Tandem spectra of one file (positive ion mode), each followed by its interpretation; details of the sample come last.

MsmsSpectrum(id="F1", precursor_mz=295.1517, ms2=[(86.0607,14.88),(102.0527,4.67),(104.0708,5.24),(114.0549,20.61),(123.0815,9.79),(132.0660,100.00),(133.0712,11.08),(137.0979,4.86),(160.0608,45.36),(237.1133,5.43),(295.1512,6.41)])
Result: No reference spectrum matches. Formula: undetermined. Small ions: 160.0608 C6H10NO4+, 132.0660 C5H10NO3+, 114.0549 C5H8NO2+, 104.0708 C4H10NO2+, 86.0607 C4H8NO+. Eluted at 0.8 min.

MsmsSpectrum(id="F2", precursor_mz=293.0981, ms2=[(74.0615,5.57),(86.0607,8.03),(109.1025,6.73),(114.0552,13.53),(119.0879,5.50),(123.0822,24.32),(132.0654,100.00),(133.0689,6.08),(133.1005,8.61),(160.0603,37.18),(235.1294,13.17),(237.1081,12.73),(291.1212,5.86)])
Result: [M+H]+ of C10H16N2O8, probably EDTA, O=C(O)CN(CCN(CC(=O)O)CC(=O)O)CC(=O)O. Class: Carboxylic acids and derivatives. Eluted at 1.3 min.
Ranked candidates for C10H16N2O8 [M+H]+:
0.76 EDTA, O=C(O)CN(CCN(CC(=O)O)CC(=O)O)CC(=O)O
0.05 CC(=O)ON(CCN(CC(=O)O)CC(=O)O)CC(=O)O
0.05 O=CC(O)N(CCN(CC(=O)O)CC(=O)O)CC(=O)O
0.14 something else
Annotated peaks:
160.0603 C6H10NO4+
132.0654 C5H10NO3+
114.0552 C5H8NO2+
109.1025 C8H13+
86.0607 C4H8NO+

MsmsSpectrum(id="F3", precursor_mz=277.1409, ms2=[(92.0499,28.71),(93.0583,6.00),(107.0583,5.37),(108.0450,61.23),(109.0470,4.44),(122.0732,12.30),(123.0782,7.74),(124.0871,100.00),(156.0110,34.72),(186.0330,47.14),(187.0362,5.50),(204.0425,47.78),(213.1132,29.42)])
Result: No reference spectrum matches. Formula: undetermined. Small ions: 124.0871 C6H10N3+, 92.0499 C6H6N+. Eluted at 3.0 min.

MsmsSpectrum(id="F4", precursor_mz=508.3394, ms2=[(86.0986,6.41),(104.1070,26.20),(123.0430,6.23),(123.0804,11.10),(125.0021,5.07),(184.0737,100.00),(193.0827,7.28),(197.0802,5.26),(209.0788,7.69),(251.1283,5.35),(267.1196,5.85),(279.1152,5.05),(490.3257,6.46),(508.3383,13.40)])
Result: Likely the lipid LPC 17:1 (C25H50NO7P, [M+H]+). Eluted at 6.9 min.
Annotated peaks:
508.3383 C25H51NO7P+ precursor
279.1152 C15H20O3P+
251.1283 C14H19O4+
184.0737 C5H15NO4P+
104.1070 C5H14NO+

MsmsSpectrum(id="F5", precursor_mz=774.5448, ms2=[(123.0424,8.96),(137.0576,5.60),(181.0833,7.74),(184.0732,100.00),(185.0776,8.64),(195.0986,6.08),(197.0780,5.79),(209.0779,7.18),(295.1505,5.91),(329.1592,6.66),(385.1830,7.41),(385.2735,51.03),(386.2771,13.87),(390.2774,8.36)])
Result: Tentative composition C45H77NO7P+. Class: Glycerophospholipids. This scan alone may not settle the call. Eluted at 9.6 min.
Annotated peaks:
390.2774 C20H41NO4P+
385.2735 C18H42O6P+
184.0732 C5H15NO4P+

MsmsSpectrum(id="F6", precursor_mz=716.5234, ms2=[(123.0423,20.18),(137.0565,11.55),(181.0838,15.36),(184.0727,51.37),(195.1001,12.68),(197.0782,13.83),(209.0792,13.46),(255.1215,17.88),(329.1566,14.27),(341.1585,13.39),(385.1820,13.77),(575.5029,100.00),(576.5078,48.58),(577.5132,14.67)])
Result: The ion is C39H75NO8P+. Eluted at 9.8 min.

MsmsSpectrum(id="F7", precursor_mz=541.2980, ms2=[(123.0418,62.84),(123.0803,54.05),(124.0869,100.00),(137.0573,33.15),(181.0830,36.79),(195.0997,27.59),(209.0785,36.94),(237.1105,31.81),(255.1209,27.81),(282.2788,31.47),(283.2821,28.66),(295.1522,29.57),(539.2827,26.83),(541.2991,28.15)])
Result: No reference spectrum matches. Formula: undetermined. Small ions: 124.0869 C6H10N3+. Eluted at 11.4 min.

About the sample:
Source given for the study: Homo sapiens
Instrument: maXis
Preparation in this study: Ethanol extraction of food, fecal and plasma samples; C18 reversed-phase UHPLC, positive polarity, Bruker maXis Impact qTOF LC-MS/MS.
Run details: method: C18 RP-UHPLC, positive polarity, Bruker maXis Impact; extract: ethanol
Dataset: CIAO C18-LC-MS/MS Positive Polarity
